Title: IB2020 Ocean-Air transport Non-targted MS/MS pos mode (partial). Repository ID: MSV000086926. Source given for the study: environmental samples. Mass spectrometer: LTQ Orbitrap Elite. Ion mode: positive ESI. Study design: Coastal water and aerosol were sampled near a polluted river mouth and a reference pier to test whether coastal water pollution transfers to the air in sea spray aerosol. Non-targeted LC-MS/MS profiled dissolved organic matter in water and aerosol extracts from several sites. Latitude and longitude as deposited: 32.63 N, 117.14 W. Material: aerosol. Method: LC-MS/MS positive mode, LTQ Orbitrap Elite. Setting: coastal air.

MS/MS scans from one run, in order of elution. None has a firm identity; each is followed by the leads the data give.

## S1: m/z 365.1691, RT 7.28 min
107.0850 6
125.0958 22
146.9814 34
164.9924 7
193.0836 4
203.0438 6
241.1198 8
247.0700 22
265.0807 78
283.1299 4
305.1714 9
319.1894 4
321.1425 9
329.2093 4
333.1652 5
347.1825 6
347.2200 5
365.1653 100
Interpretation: Small ions: 125.0958 C8H13O+, 107.0850 C8H11+. Candidate ion formulas, none certain: C14H31NaO7P+ 0.20. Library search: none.

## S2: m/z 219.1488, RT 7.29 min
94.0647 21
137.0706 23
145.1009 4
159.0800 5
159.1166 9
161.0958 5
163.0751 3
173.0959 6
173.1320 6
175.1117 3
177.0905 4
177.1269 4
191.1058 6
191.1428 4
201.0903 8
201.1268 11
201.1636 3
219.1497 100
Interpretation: [M+H]+ of C13H18N2O, probably 1-cyclohexyl-3-phenylurea, O=C(Nc1ccccc1)NC1CCCCC1. Class: Benzene and substituted derivatives. (p = 0.74).
Candidates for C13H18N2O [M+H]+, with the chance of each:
  74% 1-cyclohexyl-3-phenylurea, O=C(Nc1ccccc1)NC1CCCCC1
  26% something else
Annotated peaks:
  219.1497 precursor
  177.1269 C12H17O+ (loss of CH2N2)
  175.1117 C12H15O+ (loss of CH4N2)
  173.0959 C12H13O+ (loss of CH6N2)
  161.0958 C11H13O+ (loss of C2H6N2)
  159.1166 C12H15+ (loss of CH4N2O)
  159.0800 C11H11O+ (loss of C2H8N2)
  145.1009 C11H13+ (loss of C2H6N2O)
  137.0706 C7H9N2O+ (loss of C6H10)
  94.0647 C6H8N+ (loss of C7H11NO)

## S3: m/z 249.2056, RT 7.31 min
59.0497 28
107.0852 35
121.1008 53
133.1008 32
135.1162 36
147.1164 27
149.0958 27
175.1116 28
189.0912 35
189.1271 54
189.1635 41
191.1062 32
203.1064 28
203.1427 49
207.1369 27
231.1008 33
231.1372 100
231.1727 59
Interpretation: Best ion formula, uncertain: C13H29O4+. This spectrum alone may not be enough to confirm it.

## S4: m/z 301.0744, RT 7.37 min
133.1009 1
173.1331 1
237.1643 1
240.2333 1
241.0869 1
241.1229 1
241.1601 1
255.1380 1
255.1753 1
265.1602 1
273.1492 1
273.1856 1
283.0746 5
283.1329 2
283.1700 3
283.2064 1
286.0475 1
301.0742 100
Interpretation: Likely calcium adduct ion: CaC12H20NO3Cl+. (p = 0.58)

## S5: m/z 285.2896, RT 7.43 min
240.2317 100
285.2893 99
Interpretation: Tentatively N-[3-(Dimethylamino)propyl]dodecanamide, CCCCCCCCCCCC(=O)NCCCN(C)C or a related isomer (C17H36N2O, [M+H]+). (p = 0.66).
Candidates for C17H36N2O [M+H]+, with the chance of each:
  66% N-[3-(Dimethylamino)propyl]dodecanamide, CCCCCCCCCCCC(=O)NCCCN(C)C
  34% something else
Annotated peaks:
  285.2893 precursor
  240.2317 C15H30NO+ (loss of C2H7N)

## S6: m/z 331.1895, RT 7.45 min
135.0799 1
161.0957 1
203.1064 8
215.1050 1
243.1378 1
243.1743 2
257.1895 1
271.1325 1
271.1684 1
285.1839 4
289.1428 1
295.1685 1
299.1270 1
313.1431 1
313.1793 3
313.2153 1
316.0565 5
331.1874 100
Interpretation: Ion C20H27O4+, likely [M+H]+ of C20H26O4; structure open. (p = 0.70).
Candidates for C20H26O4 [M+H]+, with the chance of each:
  6% CC(C)C1=CC(=O)C2=C(CCC3C(C)(C(=O)O)CCCC23C)C1=O
  3% Triptoquinone B, CC(C)C1=CC(=O)C2=C(CCC3C(C)(CO)C(=O)CCC23C)C1=O
  3% CC1(C(=O)O)CCCC2(C)C1CCC1(C)c3cocc3C(=O)CC12
  88% something else
Annotated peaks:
  331.1874 precursor
  313.1793 C20H25O3+ (loss of H2O)
  295.1685 C20H23O2+ (loss of 2 H2O)
  289.1428 C17H21O4+ (loss of C3H6)
  285.1839 C19H25O2+ (loss of CH2O2)
  271.1684 C18H23O2+ (loss of C2H4O2)
  271.1325 C17H19O3+ (loss of C3H8O)
  257.1895 C18H25O+ (loss of C2H2O3)
  243.1743 C17H23O+ (loss of C3H4O3)
  243.1378 C16H19O2+ (loss of C4H8O2)
  215.1050 C14H15O2+ (loss of C6H12O2)
  203.1064 C13H15O2+ (loss of C7H12O2)
  161.0957 C11H13O+ (loss of C9H14O3)
  135.0799 C9H11O+ (loss of C11H16O3)

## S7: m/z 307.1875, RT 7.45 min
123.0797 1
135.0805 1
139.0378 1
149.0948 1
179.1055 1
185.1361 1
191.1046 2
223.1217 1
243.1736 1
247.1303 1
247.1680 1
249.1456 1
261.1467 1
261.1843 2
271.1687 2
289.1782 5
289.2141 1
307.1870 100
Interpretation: Mass differences fit C2H6O to 261.1467. No confident formula. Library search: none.

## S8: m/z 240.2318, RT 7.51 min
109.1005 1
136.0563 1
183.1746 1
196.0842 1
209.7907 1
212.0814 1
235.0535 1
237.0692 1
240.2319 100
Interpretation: Ion formula C15H30NO+; adduct and structure open. A better scan would help confirm this.

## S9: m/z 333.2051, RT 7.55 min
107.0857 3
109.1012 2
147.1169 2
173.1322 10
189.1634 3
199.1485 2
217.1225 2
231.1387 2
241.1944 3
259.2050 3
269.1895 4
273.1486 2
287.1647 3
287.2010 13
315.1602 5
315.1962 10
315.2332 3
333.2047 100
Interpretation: Ion C20H29O4+, likely [M+H]+ of C20H28O4; structure open. (p = 0.91).
Annotated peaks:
  333.2047 precursor
  273.1486 C17H21O3+ (loss of C3H8O)
  269.1895 C19H25O+ (loss of CH2O2 + H2O)
  259.2050 C18H27O+ (loss of C2H2O3)
  241.1944 C18H25+ (loss of C2H4O4)
  217.1225 C14H17O2+ (loss of C6H12O2)
  199.1485 C15H19+ (loss of C5H10O4)
  189.1634 C14H21+ (loss of C6H8O4)
  173.1322 C13H17+ (loss of C7H12O4)
  147.1169 C11H15+ (loss of C9H14O4)
  109.1012 C8H13+
  107.0857 C8H11+

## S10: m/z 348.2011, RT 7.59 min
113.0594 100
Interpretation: Tentatively Tetraethylene glycol dimethacrylate, C=C(C)C(=O)OCCOCCOCCOCCOC(=O)C(=C)C (C16H26O7, [M+NH4]+). (p = 0.59).
Candidates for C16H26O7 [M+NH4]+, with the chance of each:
  59% Tetraethylene glycol dimethacrylate, C=C(C)C(=O)OCCOCCOCCOCCOC(=O)C(=C)C
  41% something else
Annotated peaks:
  113.0594 C6H9O2+

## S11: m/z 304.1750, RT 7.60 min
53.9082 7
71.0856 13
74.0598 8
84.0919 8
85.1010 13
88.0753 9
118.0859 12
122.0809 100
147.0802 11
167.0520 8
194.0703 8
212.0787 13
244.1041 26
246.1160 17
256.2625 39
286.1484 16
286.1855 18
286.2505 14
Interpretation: Ion formula C14H26NO6+; adduct and structure open. A better scan would help confirm this. (p = 0.96).
Annotated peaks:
  147.0802 C10H11O+ (loss of C4H15NO5)
  85.1010 C6H13+
  71.0856 C5H11+

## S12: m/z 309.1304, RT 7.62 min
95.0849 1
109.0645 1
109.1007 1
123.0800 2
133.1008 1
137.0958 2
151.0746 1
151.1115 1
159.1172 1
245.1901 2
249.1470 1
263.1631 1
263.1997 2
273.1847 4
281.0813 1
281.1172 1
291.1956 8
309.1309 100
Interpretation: Best ion formula, uncertain: C14H22NaO6+. Another ion of the same compound would help confirm this.

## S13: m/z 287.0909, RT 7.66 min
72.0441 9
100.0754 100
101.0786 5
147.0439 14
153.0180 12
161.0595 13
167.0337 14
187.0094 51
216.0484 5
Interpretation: Small ions: 100.0754 C5H10NO+, 72.0441 C3H6NO+. No confident formula. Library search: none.

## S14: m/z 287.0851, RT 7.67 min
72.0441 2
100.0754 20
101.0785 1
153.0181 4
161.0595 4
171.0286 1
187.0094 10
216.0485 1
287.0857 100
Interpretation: Small ions: 100.0754 C5H10NO+, 72.0441 C3H6NO+. No confident formula. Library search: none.

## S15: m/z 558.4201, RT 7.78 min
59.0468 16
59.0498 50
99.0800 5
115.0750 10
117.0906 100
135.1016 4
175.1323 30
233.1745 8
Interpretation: [M+NH4]+ of C27H56O10, probably PPG (9), CC(O)COC(C)COC(C)COC(C)COC(C)COC(C)COC(C)COC(C)COC(C)CO. Class: Organooxygen compounds. (p = 0.70).
Candidates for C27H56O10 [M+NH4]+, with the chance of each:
  70% PPG (9), CC(O)COC(C)COC(C)COC(C)COC(C)COC(C)COC(C)COC(C)COC(C)CO
  30% something else
Annotated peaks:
  233.1745 C12H25O4+
  175.1323 C9H19O3+
  117.0906 C6H13O2+
  115.0750 C6H11O2+
  99.0800 C6H11O+
  59.0498 C3H7O+

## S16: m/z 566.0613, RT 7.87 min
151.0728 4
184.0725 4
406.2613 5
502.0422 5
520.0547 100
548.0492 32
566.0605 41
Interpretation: Mass differences fit H2O to 548.0492, CH2O2 to 520.0547. No confident formula. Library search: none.

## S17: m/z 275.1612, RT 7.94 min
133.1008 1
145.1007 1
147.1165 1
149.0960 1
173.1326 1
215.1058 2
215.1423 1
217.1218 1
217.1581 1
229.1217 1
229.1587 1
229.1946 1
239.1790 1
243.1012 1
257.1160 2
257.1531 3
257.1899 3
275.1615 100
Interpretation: Ion formula C15H24NaO3+; adduct and structure open. Another ion of the same compound would help confirm this.

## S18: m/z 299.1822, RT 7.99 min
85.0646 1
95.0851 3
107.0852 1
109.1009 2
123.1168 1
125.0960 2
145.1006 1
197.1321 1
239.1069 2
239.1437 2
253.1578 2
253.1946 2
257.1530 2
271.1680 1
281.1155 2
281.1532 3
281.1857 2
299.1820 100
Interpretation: Small ions: 145.1006 C11H13+, 123.1168 C9H15+, 109.1009 C8H13+, 107.0852 C8H11+, 95.0851 C7H11+, 85.0646 C5H9O+. No confident formula. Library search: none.

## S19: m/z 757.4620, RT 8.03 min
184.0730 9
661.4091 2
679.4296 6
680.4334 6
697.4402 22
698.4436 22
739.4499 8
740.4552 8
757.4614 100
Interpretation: Mass differences fit H2O to 739.4499, C2H4O2 to 697.4402. No confident formula. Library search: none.

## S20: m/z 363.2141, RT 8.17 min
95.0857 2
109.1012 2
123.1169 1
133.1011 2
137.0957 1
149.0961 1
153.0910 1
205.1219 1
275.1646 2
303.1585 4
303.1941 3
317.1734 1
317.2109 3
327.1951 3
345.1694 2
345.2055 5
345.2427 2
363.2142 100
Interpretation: Ion C19H32NaO5+, likely [M+Na]+ of C19H32O5; structure open. A better scan would help confirm this. (p = 0.72).
Annotated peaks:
  363.2142 precursor
  303.1941 C19H27O3+ (loss of H5NaO2)
  205.1219 C13H17O2+ (loss of C6H15NaO3)
  153.0910 C9H13O2+
  149.0961 C10H13O+
  137.0957 C9H13O+
  133.1011 C10H13+
  123.1169 C9H15+
  109.1012 C8H13+
  95.0857 C7H11+

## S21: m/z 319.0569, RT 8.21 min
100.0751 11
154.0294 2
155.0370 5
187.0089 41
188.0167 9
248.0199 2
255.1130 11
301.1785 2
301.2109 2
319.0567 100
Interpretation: Ion C10H20N2NaO2S3+, likely [M+Na]+ of C10H20N2O2S3; structure open. (p = 0.80).
Candidates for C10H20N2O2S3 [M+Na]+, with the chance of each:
  20% CCN(CC)C(=O)SSSC(=O)N(CC)CC (in silico)
  80% something else
Annotated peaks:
  319.0567 precursor
  255.1130 C10H20N2NaO2S+ (loss of S2)
  248.0199 C7H15NNaOS3+ (loss of C3H5NO)
  188.0167 C5H11NNaOS2+ (loss of C5H9NOS)
  154.0294 C5H9NNaOS+ (loss of C5H11NOS2)
  100.0751 C5H10NO+

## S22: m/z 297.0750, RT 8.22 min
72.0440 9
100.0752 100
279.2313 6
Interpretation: Ion C10H21N2O2S3+, likely [M+H]+ of C10H20N2O2S3; structure open. Another ion of the same compound would help confirm this. (p = 0.75).
Annotated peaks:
  100.0752 C5H10NO+ (loss of C5H11NOS3)
  72.0440 C3H6NO+

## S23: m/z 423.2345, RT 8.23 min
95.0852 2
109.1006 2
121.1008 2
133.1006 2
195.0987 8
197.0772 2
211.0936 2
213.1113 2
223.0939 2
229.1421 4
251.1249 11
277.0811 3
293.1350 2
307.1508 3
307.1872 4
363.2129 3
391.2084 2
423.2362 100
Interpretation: Ion C21H36NaO7+, likely [M+Na]+ of C21H36O7; structure open. (p = 0.86).
Candidates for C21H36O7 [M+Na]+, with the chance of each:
  5% CCC1OC2C(CC1OC)OC1C(C)C(C)C3(CC(O)CO3)OC1C(O)C2C
  5% CCC1OC(=O)C(C)C(O)C(C)C2OC3(OC1(C)C(O)C3C)C(C)CC2(C)O
  4% CCC1OC(=O)C(C)C(O)C(C)C(O)C2(C)CC(C)C3(O2)OC1(C)C(O)C3C
  86% something else
Annotated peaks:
  423.2362 precursor
  391.2084 C20H32NaO6+ (loss of CH4O)
  363.2129 C19H32NaO5+ (loss of C2H4O2)
  307.1872 C16H28NaO4+ (loss of C5H8O3)
  307.1508 C15H24NaO5+ (loss of C6H12O2)
  293.1350 C14H22NaO5+ (loss of C7H14O2)
  251.1249 C12H20NaO4+ (loss of C9H16O3)
  229.1421 C12H21O4+ (loss of C9H15NaO3)
  223.0939 C10H16NaO4+
  213.1113 C11H17O4+
  211.0936 C9H16NaO4+
  197.0772 C8H14NaO4+
  195.0987 C9H16NaO3+
  133.1006 C10H13+
  121.1008 C9H13+
  109.1006 C8H13+
  95.0852 C7H11+

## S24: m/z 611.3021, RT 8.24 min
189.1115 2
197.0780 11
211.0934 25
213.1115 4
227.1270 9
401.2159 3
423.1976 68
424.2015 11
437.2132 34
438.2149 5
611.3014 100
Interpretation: Best ion formula, uncertain: C29H48NaO12+.
Annotated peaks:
  611.3014 precursor
  437.2132 C21H34NaO8+ (loss of C8H14O4)
  423.1976 C20H32NaO8+ (loss of C9H16O4)
  401.2159 C20H33O8+
  227.1270 C12H19O4+
  213.1115 C11H17O4+
  211.0934 C9H16NaO4+
  197.0780 C8H14NaO4+

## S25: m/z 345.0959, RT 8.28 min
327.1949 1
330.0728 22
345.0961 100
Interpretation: Tentatively Pachypodol, COc1cc(O)c2c(=O)c(OC)c(-c3ccc(O)c(OC)c3)oc2c1 or a related isomer (C18H16O7, [M+H]+). Class: Flavonoids. (p = 0.52).
Candidates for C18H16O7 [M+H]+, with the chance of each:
  30% Ayanin, COc1cc(O)c2c(=O)c(OC)c(-c3ccc(OC)c(O)c3)oc2c1
  13% Cirsilineol, COc1cc(-c2cc(=O)c3c(O)c(OC)c(OC)cc3o2)ccc1O
  10% Eupatorin, COc1ccc(-c2cc(=O)c3c(O)c(OC)c(OC)cc3o2)cc1O
  6% Pachypodol, COc1cc(O)c2c(=O)c(OC)c(-c3ccc(O)c(OC)c3)oc2c1
  5% Eupatilin, COc1ccc(-c2cc(=O)c3c(O)c(OC)c(O)cc3o2)cc1OC
  36% something else
Annotated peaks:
  345.0961 precursor
  330.0728 C17H14O7+•
